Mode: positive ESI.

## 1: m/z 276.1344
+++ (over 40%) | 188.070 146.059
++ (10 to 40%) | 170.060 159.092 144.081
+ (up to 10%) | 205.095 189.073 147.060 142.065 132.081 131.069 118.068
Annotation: Fragments with one fitting formula: 159.092 C10H11N2+, 144.081 C10H10N+, 132.081 C9H10N+. Elutes at 1.7 min.

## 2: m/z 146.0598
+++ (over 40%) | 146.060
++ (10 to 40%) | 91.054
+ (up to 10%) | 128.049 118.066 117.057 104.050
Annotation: Ion formula probably C9H8NO+. Elutes at 1.1 min.
Assigned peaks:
  91.054 C7H7+ loss of C2HNO
  104.050 C7H6N+ loss of C2H2O
  117.057 C8H7N+•
  118.066 C8H8N+ loss of CO
  128.049 C9H6N+ loss of H2O
  146.060 precursor

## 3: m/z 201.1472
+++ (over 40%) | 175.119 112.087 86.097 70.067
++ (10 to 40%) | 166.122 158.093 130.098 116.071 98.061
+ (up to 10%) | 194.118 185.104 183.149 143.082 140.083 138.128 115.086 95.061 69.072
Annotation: Fragments with one fitting formula: 158.093 C6H12N3O2+, 112.087 C5H10N3+. Elutes at 3.1 min.

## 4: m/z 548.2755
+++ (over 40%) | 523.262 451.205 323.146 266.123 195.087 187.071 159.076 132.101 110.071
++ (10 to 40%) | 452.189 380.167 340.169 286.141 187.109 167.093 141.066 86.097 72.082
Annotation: Fragments with one fitting formula: 159.076 C6H11N2O3+, 141.066 C6H9N2O2+, 110.071 C5H8N3+, 86.097 C5H12N+. Possible markers: 110.071 (histidine immonium), 86.097 (leucine or isoleucine immonium). Elutes at 3.3 min.

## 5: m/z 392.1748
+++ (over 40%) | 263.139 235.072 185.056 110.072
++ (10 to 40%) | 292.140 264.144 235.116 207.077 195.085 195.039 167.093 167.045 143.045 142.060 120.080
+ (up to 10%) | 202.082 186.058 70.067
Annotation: Fragments with one fitting formula: 143.045 C5H7N2O3+, 110.072 C5H8N3+. Possible markers: 110.072 (histidine immonium). Candidate ion formulas, none certain: C18H26N5O3S+, score 0.10. Elutes at 3.0 min.

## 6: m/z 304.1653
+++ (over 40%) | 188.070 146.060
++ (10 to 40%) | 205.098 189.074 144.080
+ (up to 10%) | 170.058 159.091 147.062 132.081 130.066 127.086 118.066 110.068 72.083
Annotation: Tentatively Val-trp, CC(C)C(N)C(=O)NC(Cc1c[nH]c2ccccc12)C(=O)O or a related isomer (C16H21N3O3, [M+H]+). Elutes at 2.9 min.
Assigned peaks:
  118.066 C8H8N+
  144.080 C10H10N+
  146.060 C9H8NO+
  188.070 C11H10NO2+
  205.098 C11H13N2O2+ loss of C5H9NO
Structure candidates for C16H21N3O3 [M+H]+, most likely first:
  63% Val-trp, CC(C)C(N)C(=O)NC(Cc1c[nH]c2ccccc12)C(=O)O
  7% 2-(2-aminopentanoylamino)-3-(1H-indol-3-yl)propanoic acid, CCCC(N)C(=O)NC(Cc1c[nH]c2ccccc12)C(=O)O
  4% tryptophylvaline, CC(C)C(NC(=O)C(N)Cc1c[nH]c2ccccc12)C(=O)O
  26% none of these

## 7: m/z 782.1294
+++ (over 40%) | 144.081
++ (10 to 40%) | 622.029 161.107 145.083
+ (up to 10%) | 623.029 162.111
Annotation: Fragments with one fitting formula: 161.107 C10H13N2+, 144.081 C10H10N+. Elutes at 1.2 min.

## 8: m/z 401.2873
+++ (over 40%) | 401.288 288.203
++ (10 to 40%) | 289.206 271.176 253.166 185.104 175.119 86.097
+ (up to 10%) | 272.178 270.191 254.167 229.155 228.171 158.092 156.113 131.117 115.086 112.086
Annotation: [M+H]+ of C18H36N6O4; probably leucylisoleucylarginine, CCC(C)C(NC(=O)C(N)CC(C)C)C(=O)NC(CCCN=C(N)N)C(=O)O or a near isomer. Class: Polypeptides. Elutes at 3.1 min.
Assigned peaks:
  86.097 C5H12N+
  115.086 C5H11N2O+
  156.113 C7H14N3O+
  158.092 C6H12N3O2+
  175.119 C6H15N4O2+
  185.104 C7H13N4O2+
  229.155 C11H21N2O3+
  253.166 C12H21N4O2+
  271.176 C12H23N4O3+
  288.203 C12H26N5O3+
  401.288 precursor

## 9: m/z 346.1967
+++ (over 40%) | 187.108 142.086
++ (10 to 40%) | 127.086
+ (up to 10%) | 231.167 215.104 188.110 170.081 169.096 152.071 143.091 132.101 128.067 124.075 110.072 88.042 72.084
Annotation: Tentatively Asp-Val-Leu, CC(C)CC(NC(=O)C(NC(=O)C(N)CC(=O)O)C(C)C)C(=O)O or a related isomer (C15H27N3O6, [M+H]+). Class: Polypeptides. Elutes at 2.9 min.
Assigned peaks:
  124.075 C7H10NO+
  127.086 C6H11N2O+
  132.101 C6H14NO2+
  142.086 C7H12NO2+
  170.081 C8H12NO3+
  187.108 C8H15N2O3+
Structure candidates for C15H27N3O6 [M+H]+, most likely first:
  18% Asp-Val-Leu, CC(C)CC(NC(=O)C(NC(=O)C(N)CC(=O)O)C(C)C)C(=O)O
  8% Asp-Val-Ile, CCC(C)C(NC(=O)C(NC(=O)C(N)CC(=O)O)C(C)C)C(=O)O
  74% none of these

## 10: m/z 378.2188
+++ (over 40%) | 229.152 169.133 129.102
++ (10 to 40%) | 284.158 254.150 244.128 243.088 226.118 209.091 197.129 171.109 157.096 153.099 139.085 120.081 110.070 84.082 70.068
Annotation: Fragments with one fitting formula: 120.081 C8H10N+, 84.082 C5H10N+. Possible markers: 84.082 (lysine or pipecolate immonium). Elutes at 3.3 min.

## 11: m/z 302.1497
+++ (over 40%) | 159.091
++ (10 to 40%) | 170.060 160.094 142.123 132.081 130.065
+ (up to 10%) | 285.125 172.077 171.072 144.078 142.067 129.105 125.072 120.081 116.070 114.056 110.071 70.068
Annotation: [M+H]+ of C16H19N3O3; probably trp-pro, NC(Cc1c[nH]c2ccccc12)C(=O)N1CCCC1C(=O)O or a near isomer. Class: Carboxylic acids and derivatives. Elutes at 3.2 min.
Assigned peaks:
  110.071 C5H8N3+
  114.056 C5H8NO2+
  116.070 C5H10NO2+
  120.081 C8H10N+
  130.065 C9H8N+
  132.081 C9H10N+
  142.123 C8H16NO+
  159.091 C10H11N2+
  170.060 C11H8NO+
Structure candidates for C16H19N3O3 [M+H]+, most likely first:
  83% trp-pro, NC(Cc1c[nH]c2ccccc12)C(=O)N1CCCC1C(=O)O
  17% none of these

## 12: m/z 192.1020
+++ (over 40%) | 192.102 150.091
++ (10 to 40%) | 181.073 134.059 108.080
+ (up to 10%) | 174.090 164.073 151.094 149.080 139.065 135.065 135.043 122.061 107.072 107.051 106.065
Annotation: The ion is C11H14NO2+. This scan alone may not settle the call. Elutes at 2.7 min.

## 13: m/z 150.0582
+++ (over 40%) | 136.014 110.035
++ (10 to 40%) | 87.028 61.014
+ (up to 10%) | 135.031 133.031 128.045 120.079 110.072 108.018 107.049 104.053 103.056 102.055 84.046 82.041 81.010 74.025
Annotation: Ion formula probably C5H12NO2S+. Some main peaks are unassigned, so the spectrum may be mixed. Elutes at 0.3 min.

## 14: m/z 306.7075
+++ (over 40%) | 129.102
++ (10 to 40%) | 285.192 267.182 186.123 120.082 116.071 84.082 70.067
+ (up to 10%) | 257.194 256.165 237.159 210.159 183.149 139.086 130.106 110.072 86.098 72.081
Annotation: Fragments with one fitting formula: 72.081 C4H10N+. Elutes at 3.2 min.

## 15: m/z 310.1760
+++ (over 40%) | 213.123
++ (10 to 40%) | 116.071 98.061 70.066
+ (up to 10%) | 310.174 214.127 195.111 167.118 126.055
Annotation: [M+H]+ of C15H23N3O4; probably Pro-Pro-Pro, O=C(O)C1CCCN1C(=O)C1CCCN1C(=O)C1CCCN1 or a near isomer. Class: Polypeptides. Elutes at 0.4 min.
Assigned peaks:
  98.061 C5H8NO+
  116.071 C5H10NO2+
  126.055 C6H8NO2+
  213.123 C10H17N2O3+ loss of C5H7NO
  310.174 precursor
Structure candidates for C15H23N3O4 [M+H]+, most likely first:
  77% Pro-Pro-Pro, O=C(O)C1CCCN1C(=O)C1CCCN1C(=O)C1CCCN1
  23% none of these

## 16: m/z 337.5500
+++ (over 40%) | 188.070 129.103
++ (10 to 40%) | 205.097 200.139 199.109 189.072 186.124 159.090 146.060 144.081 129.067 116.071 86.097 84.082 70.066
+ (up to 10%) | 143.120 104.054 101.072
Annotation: Fragments with one fitting formula: 129.103 C6H13N2O+, 116.071 C5H10NO2+, 86.097 C5H12N+, 84.082 C5H10N+, 70.066 C4H8N+. Possible markers: 84.082 (lysine or pipecolate immonium), 70.066 (proline immonium). Elutes at 3.3 min.

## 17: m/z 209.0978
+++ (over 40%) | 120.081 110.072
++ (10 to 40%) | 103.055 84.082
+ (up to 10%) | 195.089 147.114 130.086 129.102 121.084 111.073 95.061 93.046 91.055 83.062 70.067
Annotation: Fragments with one fitting formula: 103.055 C8H7+, 84.082 C5H10N+. Elutes at 0.4 min.

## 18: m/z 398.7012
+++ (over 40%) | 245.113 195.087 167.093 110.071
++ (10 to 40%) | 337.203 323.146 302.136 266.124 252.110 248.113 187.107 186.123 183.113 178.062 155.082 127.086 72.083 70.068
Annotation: Fragments with one fitting formula: 110.071 C5H8N3+. Possible markers: 110.071 (histidine immonium). Elutes at 0.5 min.

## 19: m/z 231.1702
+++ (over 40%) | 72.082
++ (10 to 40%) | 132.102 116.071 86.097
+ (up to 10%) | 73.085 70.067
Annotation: The ion is C11H23N2O3+. This scan alone may not settle the call. Some main peaks are unassigned, so the spectrum may be mixed. Elutes at 1.1 min.

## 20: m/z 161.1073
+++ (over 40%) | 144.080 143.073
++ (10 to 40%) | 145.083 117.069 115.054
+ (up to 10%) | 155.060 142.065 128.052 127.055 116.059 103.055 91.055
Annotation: [M+H]+ of C10H12N2, probably Tryptamine, NCCc1c[nH]c2ccccc12. Class: Indoles and derivatives. Elutes at 1.2 min.
Assigned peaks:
  91.055 C7H7+ loss of C3H6N2
  103.055 C8H7+ loss of C2H6N2
  115.054 C9H7+ loss of CH6N2
  143.073 C10H9N+•
  144.080 C10H10N+ loss of NH3
Structure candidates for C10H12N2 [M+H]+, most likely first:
  83% Tryptamine, NCCc1c[nH]c2ccccc12
  17% none of these

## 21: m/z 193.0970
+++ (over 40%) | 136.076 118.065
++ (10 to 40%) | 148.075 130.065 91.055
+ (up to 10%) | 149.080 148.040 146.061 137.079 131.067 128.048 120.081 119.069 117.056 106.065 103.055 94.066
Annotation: [M+H]+ of C10H12N2O2, probably N-(2-acetylphenyl)-2-aminoacetamide, CC(=O)c1ccccc1NC(=O)CN. Elutes at 0.6 min.
Assigned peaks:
  91.055 C7H7+
  94.066 C6H8N+ loss of C4H5NO2
  106.065 C7H8N+ loss of C3H5NO2
  118.065 C8H8N+ loss of C2H5NO2
  120.081 C8H10N+ loss of C2H3NO2
  130.065 C9H8N+ loss of CH5NO2
  136.076 C8H10NO+ (*Nc1ccccc1C(C)=O)
Structure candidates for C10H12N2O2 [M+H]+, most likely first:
  77% N-(2-acetylphenyl)-2-aminoacetamide, CC(=O)c1ccccc1NC(=O)CN
  23% none of these

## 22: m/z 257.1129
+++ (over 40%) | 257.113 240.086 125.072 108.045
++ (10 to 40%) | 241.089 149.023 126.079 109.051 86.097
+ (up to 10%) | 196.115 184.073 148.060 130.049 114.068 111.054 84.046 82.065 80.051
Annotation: C11H17N2O5+; most likely C11H16N2O5 as [M+H]+. No structure assigned. Elutes at 0.4 min.
Assigned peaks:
  82.065 C5H8N+
  86.097 C5H12N+
  108.045 C6H6NO+
  125.072 C6H9N2O+
  148.060 C5H10NO4+
  149.023 C8H5O3+
  257.113 precursor
Structure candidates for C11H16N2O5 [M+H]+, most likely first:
  53% 1-(beta-Ribofuranosyl)-1,4-dihydronicotinamide, NC(=O)C1=CN(C2OC(CO)C(O)C2O)C=CC1
  4% O=C(NC1OC(CO)C(O)C1O)C1=CN=CCC1
  43% none of these

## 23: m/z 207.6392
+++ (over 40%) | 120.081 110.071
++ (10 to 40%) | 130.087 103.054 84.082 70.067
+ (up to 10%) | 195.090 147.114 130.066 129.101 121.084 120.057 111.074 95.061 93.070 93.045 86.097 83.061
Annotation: Unknown. Elutes at 0.4 min.

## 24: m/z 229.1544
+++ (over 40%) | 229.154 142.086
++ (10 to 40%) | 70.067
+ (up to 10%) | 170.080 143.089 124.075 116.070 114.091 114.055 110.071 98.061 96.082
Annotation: [M]+ of C11H21N2O3; best candidate, uncertain: Tmap, CC(C(=O)N1CCCC1C(=O)[O-])[N+](C)(C)C. Elutes at 0.4 min.
Assigned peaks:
  96.082 C6H10N+
  114.055 C5H8NO2+
  114.091 C6H12NO+
  142.086 C7H12NO2+ loss of C4H9NO
  229.154 precursor
Structure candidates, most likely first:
  69% Tmap, CC(C(=O)N1CCCC1C(=O)[O-])[N+](C)(C)C as [M]+
  3% C[N+](C)(C)CCC(=O)N1CCCC1C(=O)O as [M]+ (in silico)
  28% none of these

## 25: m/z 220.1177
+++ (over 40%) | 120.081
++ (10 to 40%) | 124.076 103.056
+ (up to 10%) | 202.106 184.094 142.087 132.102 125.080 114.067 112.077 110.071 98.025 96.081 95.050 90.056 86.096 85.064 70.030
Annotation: [M+H]+ of C9H17NO5, probably pantothenic acid, CC(C)(CO)C(O)C(=O)NCCC(=O)O. Elutes at 0.6 min.
Assigned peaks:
  70.030 C3H4NO+
  85.064 C5H9O+
  86.096 C5H12N+
  90.056 C3H8NO2+
  95.050 C6H7O+
  96.081 C6H10N+
  120.081 C8H10N+
  124.076 C7H10NO+ loss of C2H8O4
  132.102 C6H14NO2+ loss of C3H4O3
  142.087 C7H12NO2+ loss of C2H6O3
Structure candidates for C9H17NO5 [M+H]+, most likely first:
  88% pantothenic acid, CC(C)(CO)C(O)C(=O)NCCC(=O)O
  12% none of these

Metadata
Source given for the study: food metagenome
Acquired on: maXis
Material: ground meat
Method: C18 RP-UHPLC, positive ESI, maXis Impact
Extract: ethanol-water (19:1)
Strain: organic, Sun Fed Ranch
Data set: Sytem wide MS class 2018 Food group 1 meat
Keywords: meat, food, GFOP
Repository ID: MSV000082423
